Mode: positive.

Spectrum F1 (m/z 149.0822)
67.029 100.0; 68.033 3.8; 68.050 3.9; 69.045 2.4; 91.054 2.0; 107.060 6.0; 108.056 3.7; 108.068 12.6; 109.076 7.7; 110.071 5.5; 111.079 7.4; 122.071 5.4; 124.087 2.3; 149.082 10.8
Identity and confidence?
Ion C7H9N4+, likely [M+H]+ of C7H8N4; structure open. (p = 0.80). Elutes at 5.8 min.
Peaks: m/z 67.029 C3H3N2+ (loss of C4H6N2); m/z 107.060 C6H7N2+ (loss of CH2N2); m/z 109.076 C6H9N2+ (loss of CN2); m/z 110.071 C5H8N3+ (loss of C2HN); m/z 122.071 C6H8N3+ (loss of HCN); m/z 149.082 precursor
Ranked candidates for C7H8N4 [M+H]+: 22% (2,6-dimethylpyrimidin-4-yl)cyanamide, Cc1cc(NC#N)nc(C)n1; 14% (4,6-Dimethylpyrimidin-2-yl)cyanamide, Cc1cc(C)nc(NC#N)n1; 10% 5,7-dimethyl-[1,2,4]triazolo[1,5-a]pyrimidine, Cc1cc(C)n2ncnc2n1; 54% none of these

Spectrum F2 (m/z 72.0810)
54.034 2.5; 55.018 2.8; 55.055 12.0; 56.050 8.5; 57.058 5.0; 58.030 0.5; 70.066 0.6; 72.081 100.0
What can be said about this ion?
Ion C4H10N+, likely [M+H]+ of C4H9N; structure open. (p = 0.91). Elutes at 5.9 min.
Peaks: m/z 55.055 C4H7+ (loss of NH3); m/z 56.050 C3H6N+ (loss of CH4); m/z 72.081 precursor
Ranked candidates for C4H9N [M+H]+: 26% Pyrrolidine, C1CCNC1; 8% 3-Buten-1-amine, C=CCCN; 3% cyclopropyl(methanidyl)azanium, [CH2-][NH2+]C1CC1; 63% none of these

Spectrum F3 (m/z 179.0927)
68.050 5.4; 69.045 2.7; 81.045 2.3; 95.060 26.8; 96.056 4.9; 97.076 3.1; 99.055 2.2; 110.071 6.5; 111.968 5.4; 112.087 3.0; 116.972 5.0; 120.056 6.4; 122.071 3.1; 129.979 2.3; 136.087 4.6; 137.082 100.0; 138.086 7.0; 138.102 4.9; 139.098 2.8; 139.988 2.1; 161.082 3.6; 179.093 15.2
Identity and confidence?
Ion C8H11N4O+, likely [M+H]+ of C8H10N4O; structure open. (p = 0.85). Elutes at 5.9 min.
Peaks: m/z 68.050 C4H6N+ (loss of C4H5N3O); m/z 95.060 C5H7N2+ (loss of C3H4N2O); m/z 96.056 C4H6N3+ (loss of C4H5NO); m/z 110.071 C5H8N3+ (loss of C3H3NO); m/z 120.056 C6H6N3+ (loss of C2H5NO); m/z 136.087 C7H10N3+ (loss of HNCO); m/z 137.082 C6H9N4+ (loss of C2H2O); m/z 179.093 precursor

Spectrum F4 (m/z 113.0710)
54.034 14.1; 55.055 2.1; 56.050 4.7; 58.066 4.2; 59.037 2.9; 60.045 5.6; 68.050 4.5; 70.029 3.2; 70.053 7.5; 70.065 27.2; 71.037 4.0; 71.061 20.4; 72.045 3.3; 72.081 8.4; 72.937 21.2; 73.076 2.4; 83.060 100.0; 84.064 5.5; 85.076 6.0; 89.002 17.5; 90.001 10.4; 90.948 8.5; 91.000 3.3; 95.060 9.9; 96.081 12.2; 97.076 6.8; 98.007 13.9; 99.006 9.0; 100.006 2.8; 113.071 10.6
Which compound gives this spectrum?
Ion C5H9N2O+, likely [M+H]+ of C5H8N2O; structure open. (p = 0.77). Elutes at 5.7 min.
Peaks: m/z 54.034 C3H4N+ (loss of C2H5NO); m/z 56.050 C3H6N+ (loss of C2H3NO); m/z 58.066 C3H8N+ (loss of C2HNO); m/z 60.045 C2H6NO+ (loss of C3H3N); m/z 68.050 C4H6N+ (loss of CH3NO); m/z 70.065 C4H8N+ (loss of HNCO); m/z 71.061 C3H7N2+ (loss of C2H2O); m/z 83.060 C4H7N2+ (loss of CH2O); m/z 85.076 C4H9N2+ (loss of CO); m/z 95.060 C5H7N2+ (loss of H2O); m/z 113.071 precursor

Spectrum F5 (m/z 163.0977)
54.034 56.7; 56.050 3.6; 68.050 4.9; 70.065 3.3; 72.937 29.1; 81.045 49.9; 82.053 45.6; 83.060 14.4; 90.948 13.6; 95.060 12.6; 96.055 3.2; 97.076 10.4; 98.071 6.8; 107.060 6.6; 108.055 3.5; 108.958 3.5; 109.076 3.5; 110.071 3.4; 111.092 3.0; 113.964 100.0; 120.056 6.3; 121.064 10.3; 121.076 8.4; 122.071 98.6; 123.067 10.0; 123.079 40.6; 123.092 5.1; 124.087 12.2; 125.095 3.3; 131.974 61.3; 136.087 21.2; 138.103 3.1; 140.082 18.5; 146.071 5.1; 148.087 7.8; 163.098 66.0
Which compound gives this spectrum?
Composition C8H11N4+; not identified further. (p = 1.00). Elutes at 5.7 min.
Peaks: m/z 54.034 C3H4N+ (loss of C5H7N3); m/z 68.050 C4H6N+ (loss of C4H5N3); m/z 81.045 C4H5N2+ (loss of C4H6N2); m/z 83.060 C4H7N2+ (loss of C4H4N2); m/z 95.060 C5H7N2+ (loss of C3H4N2); m/z 97.076 C5H9N2+ (loss of C3H2N2); m/z 98.071 C4H8N3+ (loss of C4H3N); m/z 107.060 C6H7N2+ (loss of C2H4N2); m/z 120.056 C6H6N3+ (loss of C2H5N); m/z 121.076 C7H9N2+ (loss of CH2N2); m/z 122.071 C6H8N3+ (loss of C2H3N); m/z 123.067 C5H7N4+ (loss of C3H4); m/z 123.092 C7H11N2+ (loss of CN2); m/z 124.087 C6H10N3+ (loss of C2HN); m/z 136.087 C7H10N3+ (loss of HCN); m/z 146.071 C8H8N3+ (loss of NH3); m/z 163.098 precursor

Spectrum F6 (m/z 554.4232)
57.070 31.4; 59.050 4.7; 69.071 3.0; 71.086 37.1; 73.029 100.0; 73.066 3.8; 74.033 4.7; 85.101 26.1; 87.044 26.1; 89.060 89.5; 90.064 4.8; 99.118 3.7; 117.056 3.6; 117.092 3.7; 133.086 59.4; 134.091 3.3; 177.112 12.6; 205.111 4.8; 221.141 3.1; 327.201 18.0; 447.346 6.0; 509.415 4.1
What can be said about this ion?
Ion C28H60NO9+, likely [M+NH4]+ of C28H56O9; structure open. This scan alone may not settle the call. (p = 0.89). Elutes at 5.7 min.
Peaks: m/z 57.070 C4H9+; m/z 59.050 C3H7O+; m/z 71.086 C5H11+; m/z 73.029 C3H5O2+; m/z 85.101 C6H13+; m/z 87.044 C4H7O2+; m/z 89.060 C4H9O2+; m/z 133.086 C6H13O3+; m/z 177.112 C8H17O4+; m/z 327.201 C14H31O8+
Ranked candidates for C28H56O9 [M+NH4]+: 21% CCCCCCCCCCCCCC(=O)OCCOCCOCCOCCOCCOCCOCCO; 79% none of these

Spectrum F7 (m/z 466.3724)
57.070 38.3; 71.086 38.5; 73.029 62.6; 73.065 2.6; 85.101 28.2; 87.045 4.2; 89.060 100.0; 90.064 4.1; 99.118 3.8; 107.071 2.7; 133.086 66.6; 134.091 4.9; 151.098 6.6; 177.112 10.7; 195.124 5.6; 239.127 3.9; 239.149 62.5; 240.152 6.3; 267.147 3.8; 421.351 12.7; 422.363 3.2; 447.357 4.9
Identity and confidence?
Ion C24H52NO7+, likely [M+NH4]+ of C24H48O7; structure open. Class: Carboxylic acids and derivatives. This scan alone may not settle the call. (p = 0.84). Elutes at 5.7 min.
Peaks: m/z 57.070 C4H9+; m/z 71.086 C5H11+; m/z 73.029 C3H5O2+; m/z 85.101 C6H13+; m/z 87.045 C4H7O2+; m/z 195.124 C8H19O5+; m/z 239.149 C10H23O6+; m/z 421.351 C23H49O6+ (loss of CH3NO)
Ranked candidates for C24H48O7 [M+NH4]+: 6% CCCCCCCCCCCCCC(=O)OCCOCCOCCOCCOCCO; 5% CCCCCCCCCCCCCOCCOCCOCCOCCOCCOC=O (in silico); 3% CCCCCCCCCCCCOCCOCCOCCOCCOCCOC(C)=O; 86% none of these

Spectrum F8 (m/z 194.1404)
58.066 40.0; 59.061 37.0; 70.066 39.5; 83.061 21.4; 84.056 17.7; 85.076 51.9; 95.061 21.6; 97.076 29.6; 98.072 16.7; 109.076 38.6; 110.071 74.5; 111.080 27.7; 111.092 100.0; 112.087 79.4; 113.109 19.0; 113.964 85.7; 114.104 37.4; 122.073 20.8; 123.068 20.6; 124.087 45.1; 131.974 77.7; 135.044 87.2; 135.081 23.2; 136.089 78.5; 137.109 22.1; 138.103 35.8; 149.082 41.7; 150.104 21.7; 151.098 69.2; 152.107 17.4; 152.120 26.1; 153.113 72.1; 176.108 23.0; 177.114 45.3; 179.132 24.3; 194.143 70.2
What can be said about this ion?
Composition C9H16N5+; not identified further. This scan alone may not settle the call. (p = 0.96). Elutes at 5.7 min.
Peaks: m/z 58.066 C3H8N+ (loss of C6H8N4); m/z 59.061 C2H7N2+ (loss of C7H9N3); m/z 70.066 C4H8N+ (loss of C5H8N4); m/z 83.061 C4H7N2+ (loss of C5H9N3); m/z 84.056 C3H6N3+ (loss of C6H10N2); m/z 85.076 C4H9N2+ (loss of C5H7N3); m/z 95.061 C5H7N2+ (loss of C4H9N3); m/z 97.076 C5H9N2+ (loss of C4H7N3); m/z 98.072 C4H8N3+ (loss of C5H8N2); m/z 109.076 C6H9N2+ (loss of C3H7N3); m/z 110.071 C5H8N3+ (loss of C4H8N2); m/z 111.092 C6H11N2+ (loss of C3H5N3); m/z 112.087 C5H10N3+ (loss of C4H6N2); m/z 113.109 C6H13N2+ (loss of C3H3N3); m/z 114.104 C5H12N3+ (loss of C4H4N2); m/z 122.073 C6H8N3+ (loss of C3H8N2); m/z 123.068 C5H7N4+ (loss of C4H9N); m/z 124.087 C6H10N3+ (loss of C3H6N2); m/z 136.089 C7H10N3+ (loss of C2H6N2); m/z 137.109 C8H13N2+ (loss of CH3N3); m/z 138.103 C7H12N3+ (loss of C2H4N2); m/z 149.082 C7H9N4+ (loss of C2H7N); m/z 150.104 C8H12N3+ (loss of CH4N2); m/z 151.098 C7H11N4+ (loss of C2H5N); m/z 153.113 C7H13N4+ (loss of C2H3N)

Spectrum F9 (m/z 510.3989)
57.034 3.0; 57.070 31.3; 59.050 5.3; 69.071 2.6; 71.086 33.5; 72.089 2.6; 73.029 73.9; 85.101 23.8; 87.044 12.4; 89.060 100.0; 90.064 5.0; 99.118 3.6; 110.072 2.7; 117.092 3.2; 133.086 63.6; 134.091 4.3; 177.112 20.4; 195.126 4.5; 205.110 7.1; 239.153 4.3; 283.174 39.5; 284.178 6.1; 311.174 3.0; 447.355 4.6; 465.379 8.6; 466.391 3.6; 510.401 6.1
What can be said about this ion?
Ion C26H56NO8+, likely [M+NH4]+ of C26H52O8; structure open. (p = 0.89). Elutes at 5.7 min.
Peaks: m/z 57.070 C4H9+; m/z 59.050 C3H7O+; m/z 71.086 C5H11+; m/z 73.029 C3H5O2+; m/z 85.101 C6H13+; m/z 87.044 C4H7O2+; m/z 89.060 C4H9O2+; m/z 133.086 C6H13O3+; m/z 177.112 C8H17O4+; m/z 283.174 C12H27O7+; m/z 465.379 C25H53O7+ (loss of CH3NO); m/z 510.401 precursor
Ranked candidates for C26H52O8 [M+NH4]+: 30% CCCCCCCCCCCCCC(=O)OCCOCCOCCOCCOCCOCCO; 70% none of these

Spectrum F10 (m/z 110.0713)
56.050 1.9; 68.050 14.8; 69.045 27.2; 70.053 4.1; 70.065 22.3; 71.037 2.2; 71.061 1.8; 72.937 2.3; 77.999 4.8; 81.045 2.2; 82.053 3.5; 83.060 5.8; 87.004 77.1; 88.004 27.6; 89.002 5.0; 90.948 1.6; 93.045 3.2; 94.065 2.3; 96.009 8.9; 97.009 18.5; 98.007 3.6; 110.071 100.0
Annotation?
Composition C5H8N3+; not identified further. This scan alone may not settle the call. Elutes at 5.8 min.

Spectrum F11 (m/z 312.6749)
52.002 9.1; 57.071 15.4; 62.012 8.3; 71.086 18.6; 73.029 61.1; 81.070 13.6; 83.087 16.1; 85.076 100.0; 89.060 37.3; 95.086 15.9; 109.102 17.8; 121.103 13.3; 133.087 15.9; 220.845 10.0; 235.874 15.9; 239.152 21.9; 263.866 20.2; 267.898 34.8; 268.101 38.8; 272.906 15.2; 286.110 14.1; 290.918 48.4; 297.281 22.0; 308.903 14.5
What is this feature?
Small ions: 109.102 C8H13+, 95.086 C7H11+, 89.060 C4H9O2+, 85.076 C4H9N2+, 83.087 C6H11+, 81.070 C6H9+, 73.029 C3H5O2+, 71.086 C5H11+, 57.071 C4H9+. Possible markers: 89.060 (polyethylene glycol unit). Elutes at 5.7 min.

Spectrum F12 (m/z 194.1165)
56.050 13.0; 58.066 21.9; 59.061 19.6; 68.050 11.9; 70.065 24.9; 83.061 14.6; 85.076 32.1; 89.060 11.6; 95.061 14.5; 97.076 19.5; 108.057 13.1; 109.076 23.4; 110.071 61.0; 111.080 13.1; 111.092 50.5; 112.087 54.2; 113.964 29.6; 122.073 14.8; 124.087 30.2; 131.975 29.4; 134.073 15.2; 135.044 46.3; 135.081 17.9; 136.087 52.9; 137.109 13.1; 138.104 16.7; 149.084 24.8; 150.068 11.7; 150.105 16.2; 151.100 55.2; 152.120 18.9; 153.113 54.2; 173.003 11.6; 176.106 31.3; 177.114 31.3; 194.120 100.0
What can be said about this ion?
Losses from the precursor: H2O to 176.106, C3H9N to 135.044. Formula candidates: C11H16NO2+ (68% of fragment height). Top candidate: [M+H]+ of C11H15NO2. Assuming C11H16NO2+: main product ions: 176.106 C11H14NO+, 135.081 C9H11O+, 135.044 C8H7O2+, 111.080 C7H11O+, 70.065 C4H8N+, 68.050 C4H6N+, 58.066 C3H8N+, 56.050 C3H6N+. Elutes at 5.8 min.

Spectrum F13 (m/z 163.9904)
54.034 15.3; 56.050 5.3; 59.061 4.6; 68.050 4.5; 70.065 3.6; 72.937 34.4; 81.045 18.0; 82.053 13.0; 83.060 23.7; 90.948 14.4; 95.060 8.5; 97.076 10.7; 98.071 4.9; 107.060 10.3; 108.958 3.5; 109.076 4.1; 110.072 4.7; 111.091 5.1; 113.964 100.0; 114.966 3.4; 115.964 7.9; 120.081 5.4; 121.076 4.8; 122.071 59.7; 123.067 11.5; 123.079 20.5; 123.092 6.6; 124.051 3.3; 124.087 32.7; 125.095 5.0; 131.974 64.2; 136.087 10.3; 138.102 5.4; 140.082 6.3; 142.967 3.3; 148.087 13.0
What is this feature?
Reads as iron adduct ion (FeC5H6N3+). This scan alone may not settle the call. (p = 0.81). Elutes at 5.6 min.

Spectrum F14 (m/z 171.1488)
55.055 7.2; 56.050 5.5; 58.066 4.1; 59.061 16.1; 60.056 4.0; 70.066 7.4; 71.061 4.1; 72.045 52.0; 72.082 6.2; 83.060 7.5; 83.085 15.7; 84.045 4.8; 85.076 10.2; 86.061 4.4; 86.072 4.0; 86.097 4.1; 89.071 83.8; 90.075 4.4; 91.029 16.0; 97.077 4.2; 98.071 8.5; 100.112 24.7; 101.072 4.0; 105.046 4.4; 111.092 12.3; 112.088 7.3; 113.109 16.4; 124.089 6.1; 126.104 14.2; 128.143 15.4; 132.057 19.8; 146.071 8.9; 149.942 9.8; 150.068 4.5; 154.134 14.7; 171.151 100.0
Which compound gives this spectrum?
Losses from the precursor: HNCO to 128.143. Small ions: 128.143 C8H18N+, 113.109 C6H13N2+, 100.112 C6H14N+, 89.071 C3H9N2O+, 86.061 C4H8NO+, 85.076 C4H9N2+, 84.045 C4H6NO+, 83.085 C6H11+, 72.082 C4H10N+, 72.045 C3H6NO+, 70.066 C4H8N+, 59.061 C2H7N2+, 56.050 C3H6N+, 55.055 C4H7+. Formula candidates: C9H19N2O+ (82% of fragment height). Elutes at 5.9 min.

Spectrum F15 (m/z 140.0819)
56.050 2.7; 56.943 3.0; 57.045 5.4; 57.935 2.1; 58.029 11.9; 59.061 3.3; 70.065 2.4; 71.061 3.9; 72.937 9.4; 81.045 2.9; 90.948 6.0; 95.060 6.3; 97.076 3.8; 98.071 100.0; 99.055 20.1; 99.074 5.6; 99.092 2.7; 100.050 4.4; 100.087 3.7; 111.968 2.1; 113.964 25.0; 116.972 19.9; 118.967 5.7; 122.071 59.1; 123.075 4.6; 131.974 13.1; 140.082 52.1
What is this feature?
Ion C6H10N3O+, likely [M+H]+ of C6H9N3O; structure open. (p = 0.84). Elutes at 5.8 min.
Peaks: m/z 57.045 C2H5N2+ (loss of C4H5NO); m/z 58.029 C2H4NO+ (loss of C4H6N2); m/z 95.060 C5H7N2+ (loss of CH3NO); m/z 98.071 C4H8N3+ (loss of C2H2O); m/z 99.055 C4H7N2O+ (loss of C2H3N); m/z 100.050 C3H6N3O+ (loss of C3H4); m/z 122.071 C6H8N3+ (loss of H2O); m/z 140.082 precursor

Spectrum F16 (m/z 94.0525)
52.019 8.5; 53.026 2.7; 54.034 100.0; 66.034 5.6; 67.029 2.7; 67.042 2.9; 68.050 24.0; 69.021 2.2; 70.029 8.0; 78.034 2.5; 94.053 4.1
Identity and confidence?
Small ions: 54.034 C3H4N+, 52.019 C3H2N+. Elutes at 5.9 min.

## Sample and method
MS platform: Q-Exactive
Study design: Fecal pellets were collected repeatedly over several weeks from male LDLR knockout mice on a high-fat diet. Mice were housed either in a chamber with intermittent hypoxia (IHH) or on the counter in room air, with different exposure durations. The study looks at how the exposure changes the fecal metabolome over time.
Run type: blank
Study: Mouse Fecal Metabolites
Accession: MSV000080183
